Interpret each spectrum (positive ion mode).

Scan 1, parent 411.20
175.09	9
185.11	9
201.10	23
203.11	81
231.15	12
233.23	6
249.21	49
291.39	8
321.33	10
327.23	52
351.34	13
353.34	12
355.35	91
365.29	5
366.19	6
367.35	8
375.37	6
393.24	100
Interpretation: Best ion formula, uncertain: C19H32NaO8+. This spectrum alone may not be enough to confirm it. RT 20.3 min. Energy setting: 35.

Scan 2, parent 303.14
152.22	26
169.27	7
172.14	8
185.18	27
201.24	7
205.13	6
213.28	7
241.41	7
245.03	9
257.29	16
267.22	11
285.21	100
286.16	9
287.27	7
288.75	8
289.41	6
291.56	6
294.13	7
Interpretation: Best ion formula, uncertain: C15H19N4O3+. This spectrum alone may not be enough to confirm it. RT 21.0 min. Energy setting: 35.

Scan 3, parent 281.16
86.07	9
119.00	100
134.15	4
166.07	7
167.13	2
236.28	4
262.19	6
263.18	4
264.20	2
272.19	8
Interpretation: Best ion formula, uncertain: C12H25O7+. This spectrum alone may not be enough to confirm it. RT 21.0 min. Energy setting: 35.

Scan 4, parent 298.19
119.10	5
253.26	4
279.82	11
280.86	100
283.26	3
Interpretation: Best ion formula, uncertain: C12H28NO7+. This spectrum alone may not be enough to confirm it. RT 21.0 min. Energy setting: 35.

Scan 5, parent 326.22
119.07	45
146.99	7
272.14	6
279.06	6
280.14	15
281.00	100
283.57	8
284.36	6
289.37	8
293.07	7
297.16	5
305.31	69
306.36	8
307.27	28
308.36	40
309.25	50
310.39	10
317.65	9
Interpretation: Best ion formula, uncertain: C14H32NO7+. This spectrum alone may not be enough to confirm it. RT 21.0 min. Energy setting: 35.

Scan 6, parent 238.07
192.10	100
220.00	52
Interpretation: Best ion formula, uncertain: C11H12NO5+. This spectrum alone may not be enough to confirm it. RT 21.1 min. Energy setting: 35.

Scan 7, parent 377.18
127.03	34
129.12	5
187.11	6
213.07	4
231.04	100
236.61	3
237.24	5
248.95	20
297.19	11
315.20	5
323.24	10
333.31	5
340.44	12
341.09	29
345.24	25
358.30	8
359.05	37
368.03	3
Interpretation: Best ion formula, uncertain: C18H25N4O5+. This spectrum alone may not be enough to confirm it. RT 22.8 min. Energy setting: 35.

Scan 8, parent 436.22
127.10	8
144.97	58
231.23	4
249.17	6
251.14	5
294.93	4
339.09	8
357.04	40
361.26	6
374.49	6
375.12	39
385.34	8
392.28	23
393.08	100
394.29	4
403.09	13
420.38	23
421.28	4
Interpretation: Best ion formula, uncertain: C19H34NO10+. This spectrum alone may not be enough to confirm it. RT 23.9 min. Energy setting: 35.

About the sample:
Listed for the study as a whole: Medicago truncatula, blank sample
MS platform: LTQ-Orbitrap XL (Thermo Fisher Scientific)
Run details: cultivar: Jemalong A17; tissue: shoot; treatment: Unlabeled
Data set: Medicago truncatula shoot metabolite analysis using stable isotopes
